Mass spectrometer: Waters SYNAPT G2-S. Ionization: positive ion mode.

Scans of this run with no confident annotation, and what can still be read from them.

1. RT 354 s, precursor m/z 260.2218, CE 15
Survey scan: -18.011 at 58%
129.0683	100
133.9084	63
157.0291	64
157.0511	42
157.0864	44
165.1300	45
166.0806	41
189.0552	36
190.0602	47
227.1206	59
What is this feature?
Best ion formula, uncertain: C14H30NO3+. Much of the strong signal is not assigned to this ion.

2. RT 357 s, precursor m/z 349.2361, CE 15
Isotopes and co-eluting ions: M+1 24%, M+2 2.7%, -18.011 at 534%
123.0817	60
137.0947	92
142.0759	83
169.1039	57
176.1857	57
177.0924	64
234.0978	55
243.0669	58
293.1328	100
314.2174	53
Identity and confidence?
Best ion formula, uncertain: C21H33O4+. This scan alone may not settle the call. Much of the strong signal is not assigned to this ion.

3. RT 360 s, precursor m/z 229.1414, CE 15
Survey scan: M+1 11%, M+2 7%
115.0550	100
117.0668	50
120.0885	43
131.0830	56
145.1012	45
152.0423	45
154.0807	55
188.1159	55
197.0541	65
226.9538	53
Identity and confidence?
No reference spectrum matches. No confident formula.

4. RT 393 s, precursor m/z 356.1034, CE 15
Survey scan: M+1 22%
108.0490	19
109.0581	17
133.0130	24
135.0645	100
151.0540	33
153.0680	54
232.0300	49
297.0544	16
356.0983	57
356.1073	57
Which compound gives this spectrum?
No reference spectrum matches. No confident formula.

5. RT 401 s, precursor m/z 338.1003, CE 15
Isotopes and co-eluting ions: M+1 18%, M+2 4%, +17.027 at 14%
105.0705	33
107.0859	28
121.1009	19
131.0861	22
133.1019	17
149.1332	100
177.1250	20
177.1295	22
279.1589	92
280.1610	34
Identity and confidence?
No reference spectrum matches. No confident formula. Small ions: 133.1019 C10H13+, 131.0861 C10H11+, 107.0859 C8H11+, 105.0705 C8H9+.

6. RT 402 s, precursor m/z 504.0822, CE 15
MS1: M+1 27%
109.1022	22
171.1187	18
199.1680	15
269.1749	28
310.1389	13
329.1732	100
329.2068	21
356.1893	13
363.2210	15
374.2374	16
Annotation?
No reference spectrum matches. No confident formula. Small ions: 109.1022 C8H13+.

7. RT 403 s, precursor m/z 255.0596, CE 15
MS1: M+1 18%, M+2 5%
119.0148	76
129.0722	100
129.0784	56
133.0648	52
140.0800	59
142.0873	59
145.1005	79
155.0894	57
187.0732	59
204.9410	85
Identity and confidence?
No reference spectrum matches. No confident formula.

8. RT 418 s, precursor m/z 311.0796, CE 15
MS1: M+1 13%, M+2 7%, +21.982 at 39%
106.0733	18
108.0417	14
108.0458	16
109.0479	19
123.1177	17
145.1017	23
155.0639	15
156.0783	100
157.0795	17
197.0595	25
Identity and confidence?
[M+H]+ of C12H14N4O4S; best candidate, uncertain: Sulfadimethoxine, COc1cc(NS(=O)(=O)c2ccc(N)cc2)nc(OC)n1. Class: Benzene and substituted derivatives.
Chance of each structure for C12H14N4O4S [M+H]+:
- Sulfadimethoxine, COc1cc(NS(=O)(=O)c2ccc(N)cc2)nc(OC)n1 (0.57)
- Sulfadoxine, COc1ncnc(NS(=O)(=O)c2ccc(N)cc2)c1OC (0.12)
- sulphamoprine, COc1cc(OC)nc(NS(=O)(=O)c2ccc(N)cc2)n1 (0.06)
- something else (0.25)
Annotated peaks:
- 108.0458 = C6H6NO+
- 123.1177 = C9H15+
- 155.0639 = C7H11N2S+
